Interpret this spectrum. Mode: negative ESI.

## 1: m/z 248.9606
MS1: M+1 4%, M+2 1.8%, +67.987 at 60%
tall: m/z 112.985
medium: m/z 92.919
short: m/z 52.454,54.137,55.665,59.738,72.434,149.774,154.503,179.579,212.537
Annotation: Reads as inorganic or metal-containing ion. This scan alone may not settle the call. Confidence 0.78. Retention 7.3 min. Collision energy 35.

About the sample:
Organism or sample type: Vibrio cholerae
Instrument: Thermo Fusion Orbitrap
Study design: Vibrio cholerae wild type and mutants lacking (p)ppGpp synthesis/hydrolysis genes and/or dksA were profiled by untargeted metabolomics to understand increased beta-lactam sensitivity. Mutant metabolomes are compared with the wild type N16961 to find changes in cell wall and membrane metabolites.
Material: bacterial cells
Strain: N16961 background
Method: rp neg
Run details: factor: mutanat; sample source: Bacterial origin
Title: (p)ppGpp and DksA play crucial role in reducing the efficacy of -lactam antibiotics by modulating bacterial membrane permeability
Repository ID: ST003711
